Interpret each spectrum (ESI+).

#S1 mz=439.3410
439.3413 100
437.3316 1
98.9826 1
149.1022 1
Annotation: The ion is C24H48NaO5+. This ion alone may not settle the call. Observed at 7.0 min.

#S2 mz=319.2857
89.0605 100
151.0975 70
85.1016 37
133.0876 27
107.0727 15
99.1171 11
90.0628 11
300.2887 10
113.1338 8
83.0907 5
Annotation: Tentative formulas, best first: C18H39O4+ (score 0.69, explains 47%). If right, neutral C18H38O4, [M+H]+. Assuming C18H39O4+: peaks explained: 151.0975 C6H15O4+, 113.1338 C8H17+, 99.1171 C7H15+, 85.1016 C6H13+. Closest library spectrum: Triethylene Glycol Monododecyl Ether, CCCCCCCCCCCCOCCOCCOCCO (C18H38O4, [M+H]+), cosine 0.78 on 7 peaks; too weak to name it. Observed at 5.1 min.

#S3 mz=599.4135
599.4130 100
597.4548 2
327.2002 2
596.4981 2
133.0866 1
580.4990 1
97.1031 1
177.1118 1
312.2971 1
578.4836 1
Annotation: By mass alone: 133.0866 C6H13O3+. No formula scored well. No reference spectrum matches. Observed at 7.1 min.

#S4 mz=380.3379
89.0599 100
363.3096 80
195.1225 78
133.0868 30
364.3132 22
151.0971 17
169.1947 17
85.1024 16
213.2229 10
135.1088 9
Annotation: The ion is C20H46NO5+. This ion alone may not settle the call. Observed at 5.1 min.

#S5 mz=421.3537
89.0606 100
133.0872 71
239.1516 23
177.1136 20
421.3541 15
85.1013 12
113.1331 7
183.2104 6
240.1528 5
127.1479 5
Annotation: Ion C23H49O6+, likely [M+H]+ of C23H48O6; structure open. This scan alone may not settle the call. Observed at 5.4 min.
Assigned peaks: 85.1013 C6H13+; 113.1331 C8H17+; 127.1479 C9H19+; 421.3541 precursor
Structure candidates for C23H48O6 [M+H]+, most likely first: 44% 2-[2-[2-[2-(2-tridecoxyethoxy)ethoxy]ethoxy]ethoxy]ethanol, CCCCCCCCCCCCCOCCOCCOCCOCCOCCO; 56% none of these

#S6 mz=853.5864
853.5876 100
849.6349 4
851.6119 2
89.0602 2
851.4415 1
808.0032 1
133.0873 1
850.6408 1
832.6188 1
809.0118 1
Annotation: By mass alone: 133.0873 C6H13O3+, 89.0602 C4H9O2+. No formula scored well. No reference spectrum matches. Observed at 5.4 min.

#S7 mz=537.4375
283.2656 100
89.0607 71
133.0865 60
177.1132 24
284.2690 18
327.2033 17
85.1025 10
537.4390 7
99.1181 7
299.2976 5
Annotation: Ion C29H61O8+, likely [M+H]+ of C29H60O8; structure open. This scan alone may not settle the call. Observed at 6.0 min.
Assigned peaks: 85.1025 C6H13+; 99.1181 C7H15+; 283.2656 C18H35O2+; 299.2976 C19H39O2+; 327.2033 C14H31O8+; 537.4390 precursor
Structure candidates for C29H60O8 [M+H]+, most likely first: 33% CCCCCCCCCCCCCCCOCCOCCOCCOCCOCCOCCOCCO; 3% CC(C)CCCC(C)CCCC(C)CCOCCOCCOCCOCCOCCOCCOCCO; 64% none of these

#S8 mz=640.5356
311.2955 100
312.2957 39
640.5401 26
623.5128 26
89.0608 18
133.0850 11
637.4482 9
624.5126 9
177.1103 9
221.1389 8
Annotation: Ion C34H74NO9+, likely [M+NH4]+ of C34H70O9; structure open. Observed at 7.0 min.
Assigned peaks: 311.2955 C20H39O2+; 623.5128 C34H71O9+ loss of NH3; 640.5401 precursor
Structure candidates for C34H70O9 [M+NH4]+, most likely first: 43% CCCCCCCCCCCCCCCCCCOCCOCCOCCOCCOCCOCCOCCOCCO; 57% none of these

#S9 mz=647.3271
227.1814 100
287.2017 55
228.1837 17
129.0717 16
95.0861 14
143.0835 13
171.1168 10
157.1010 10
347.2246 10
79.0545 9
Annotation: Tentative composition C31H51O14+. This ion alone may not settle the call. Observed at 4.0 min.
Assigned peaks: 79.0545 C6H7+; 95.0861 C7H11+; 171.1168 C13H15+; 227.1814 C17H23+; 287.2017 C19H27O2+; 347.2246 C21H31O4+

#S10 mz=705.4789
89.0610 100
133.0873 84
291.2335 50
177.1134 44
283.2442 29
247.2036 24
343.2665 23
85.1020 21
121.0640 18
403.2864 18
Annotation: [M+H]+ of C37H68O12, probably CCCCCCCCCc1ccc(OCCOCCOCCOCCOCCOCCOCCOCCOCCOCCOCCO)cc1. Observed at 4.7 min.
Assigned peaks: 85.1020 C6H13+; 89.0610 C4H9O2+; 133.0873 C6H13O3+; 177.1134 C8H17O4+; 283.2442 C21H31+; 291.2335 C19H31O2+; 343.2665 C23H35O2+
Structure candidates for C37H68O12 [M+H]+, most likely first: 71% CCCCCCCCCc1ccc(OCCOCCOCCOCCOCCOCCOCCOCCOCCOCCOCCO)cc1; 29% none of these

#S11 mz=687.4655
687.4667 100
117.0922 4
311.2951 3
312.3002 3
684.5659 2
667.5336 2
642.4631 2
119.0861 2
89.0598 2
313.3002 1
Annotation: By mass alone: 119.0861 C9H11+, 117.0922 C6H13O2+, 89.0598 C4H9O2+. No formula scored well. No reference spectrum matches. Observed at 7.0 min.

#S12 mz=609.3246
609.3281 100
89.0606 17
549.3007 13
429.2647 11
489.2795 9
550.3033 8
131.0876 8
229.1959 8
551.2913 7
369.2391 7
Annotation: Neutral losses: C6H12O6 to 429.2647. By mass alone: 89.0606 C4H9O2+. No formula scored well. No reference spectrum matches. Observed at 4.3 min.

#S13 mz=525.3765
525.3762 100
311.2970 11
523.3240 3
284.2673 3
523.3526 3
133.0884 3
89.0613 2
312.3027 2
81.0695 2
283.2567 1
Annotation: Tentative composition C28H54NaO7+. This ion alone may not settle the call. Observed at 6.3 min.

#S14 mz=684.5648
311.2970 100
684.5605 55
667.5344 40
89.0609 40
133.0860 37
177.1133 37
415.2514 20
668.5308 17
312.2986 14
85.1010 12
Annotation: By mass alone: 89.0609 C4H9O2+, 85.1010 C6H13+. No formula scored well. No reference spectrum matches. Observed at 6.9 min.

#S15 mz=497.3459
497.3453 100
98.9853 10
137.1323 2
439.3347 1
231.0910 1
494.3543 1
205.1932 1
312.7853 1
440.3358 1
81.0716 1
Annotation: No formula scored well. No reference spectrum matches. Observed at 6.8 min.

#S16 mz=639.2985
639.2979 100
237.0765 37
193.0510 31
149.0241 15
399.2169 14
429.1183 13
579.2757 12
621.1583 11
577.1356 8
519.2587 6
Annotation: No formula scored well. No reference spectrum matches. Observed at 3.7 min.

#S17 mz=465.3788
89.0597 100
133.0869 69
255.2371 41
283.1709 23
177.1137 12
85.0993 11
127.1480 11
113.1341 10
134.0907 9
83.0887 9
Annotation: Ion C25H53O7+, likely [M+H]+ of C25H52O7; structure open. This scan alone may not settle the call. Observed at 5.4 min.
Assigned peaks: 113.1341 C8H17+; 127.1480 C9H19+
Structure candidates for C25H52O7 [M+H]+, most likely first: 30% CCCCCCCCCCCCCOCCOCCOCCOCCOCCOCCO; 4% CC(C)CCCCCCCCCCOCCOCCOCCOCCOCCOCCO; 66% none of these

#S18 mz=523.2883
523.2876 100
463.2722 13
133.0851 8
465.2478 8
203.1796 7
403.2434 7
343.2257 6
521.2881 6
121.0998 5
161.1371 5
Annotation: Tentative composition C26H44NaO9+. Observed at 4.3 min.

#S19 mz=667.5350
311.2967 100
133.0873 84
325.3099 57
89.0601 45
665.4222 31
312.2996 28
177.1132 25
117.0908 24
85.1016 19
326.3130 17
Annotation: Tentative composition C36H75O10+. Class: Organooxygen compounds. Observed at 6.9 min.
Assigned peaks: 85.1016 C6H13+; 117.0908 C6H13O2+; 311.2967 C20H39O2+
Structure candidates for C36H74O10 [M+H]+, most likely first: 35% CCCCCCCCCCCCCCCCCCOCCOCCOCCOCCOCCOCCOCCOCCOCCO; 4% CCCCCCCCCCCCCCCCOCCOCCOCCOCCOCCOCCOCCOCCOCCOCC; 61% none of these

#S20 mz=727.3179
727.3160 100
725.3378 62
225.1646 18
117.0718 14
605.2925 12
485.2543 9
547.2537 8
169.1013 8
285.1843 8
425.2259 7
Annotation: Neutral losses: C6H12O6 to 547.2537. By mass alone: 169.1013 C13H13+. No formula scored well. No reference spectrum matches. Observed at 3.7 min.

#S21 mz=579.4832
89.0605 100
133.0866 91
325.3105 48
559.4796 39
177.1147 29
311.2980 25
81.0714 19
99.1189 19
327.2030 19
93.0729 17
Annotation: Tentative composition C32H67O8+. Observed at 7.1 min.

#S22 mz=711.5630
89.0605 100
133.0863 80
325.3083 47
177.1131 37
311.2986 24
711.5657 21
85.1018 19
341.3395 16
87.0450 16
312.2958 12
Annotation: Ion C38H79O11+, likely [M+H]+ of C38H78O11; structure open. Observed at 6.9 min.
Assigned peaks: 85.1018 C6H13+; 87.0450 C4H7O2+; 711.5657 precursor
Structure candidates for C38H78O11 [M+H]+, most likely first: 44% CCCCCCCCCCCCCCCCCCOCCOCCOCCOCCOCCOCCOCCOCCOCCOCCO; 56% none of these

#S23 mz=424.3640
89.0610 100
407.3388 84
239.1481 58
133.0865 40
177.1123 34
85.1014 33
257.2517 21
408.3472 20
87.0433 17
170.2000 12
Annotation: Tentative composition C22H50NO6+. This ion alone may not settle the call. Observed at 5.0 min.
Assigned peaks: 85.1014 C6H13+; 407.3388 C22H47O6+ loss of NH3

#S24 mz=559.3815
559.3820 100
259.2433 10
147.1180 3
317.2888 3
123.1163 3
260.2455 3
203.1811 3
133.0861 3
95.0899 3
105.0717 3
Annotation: Tentatively CCCCCCCCCCCCCC(=O)OCCOCCOCCOCCOCCOCCOCCO or a related isomer (C28H56O9, [M+Na]+). This ion alone may not settle the call. Observed at 5.4 min.
Assigned peaks: 133.0861 C6H13O3+; 147.1180 C11H15+; 203.1811 C15H23+; 259.2433 C19H31+; 559.3820 precursor

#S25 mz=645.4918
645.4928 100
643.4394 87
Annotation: Tentative composition C34H70NaO9+. This ion alone may not settle the call. Observed at 7.0 min.

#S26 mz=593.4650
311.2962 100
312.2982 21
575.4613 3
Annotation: Tentatively CCCCCCCCCCCCCCCCCC(=O)OCCOCCOCCOCCOCCOCCOCCO or a related isomer (C32H64O9, [M+H]+). Observed at 6.8 min.
Assigned peaks: 311.2962 C20H39O2+
Structure candidates for C32H64O9 [M+H]+, most likely first: 66% CCCCCCCCCCCCCCCCCC(=O)OCCOCCOCCOCCOCCOCCOCCO; 34% none of these

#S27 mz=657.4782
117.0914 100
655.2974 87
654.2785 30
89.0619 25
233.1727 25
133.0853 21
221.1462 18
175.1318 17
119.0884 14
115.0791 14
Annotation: Tentative composition C33H69O12+. This scan alone may not settle the call. Observed at 3.5 min.

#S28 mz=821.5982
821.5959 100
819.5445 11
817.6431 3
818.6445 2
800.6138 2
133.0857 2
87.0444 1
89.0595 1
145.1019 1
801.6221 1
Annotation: By mass alone: 145.1019 C11H13+, 89.0595 C4H9O2+, 87.0444 C4H7O2+. No formula scored well. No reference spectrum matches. Observed at 6.8 min.

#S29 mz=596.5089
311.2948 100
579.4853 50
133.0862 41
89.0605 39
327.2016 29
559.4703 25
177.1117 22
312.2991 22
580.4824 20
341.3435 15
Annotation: Neutral losses: NH3 to 579.4853. By mass alone: 89.0605 C4H9O2+. No formula scored well. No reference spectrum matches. Observed at 7.1 min.

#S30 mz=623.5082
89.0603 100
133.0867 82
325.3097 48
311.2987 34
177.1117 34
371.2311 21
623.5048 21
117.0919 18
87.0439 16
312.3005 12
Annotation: Tentative composition C34H71O9+. This ion alone may not settle the call. Observed at 7.0 min.
Assigned peaks: 87.0439 C4H7O2+; 117.0919 C6H13O2+; 371.2311 C16H35O9+

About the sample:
Organism or sample type: Homo sapiens
Instrument: maXis
Preparation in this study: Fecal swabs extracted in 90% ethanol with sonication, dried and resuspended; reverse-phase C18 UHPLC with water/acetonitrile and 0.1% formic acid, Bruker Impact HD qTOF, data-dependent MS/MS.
Extract: 90% ethanol
Material: feces (swab extract)
Project: AMG 500 09202016
MassIVE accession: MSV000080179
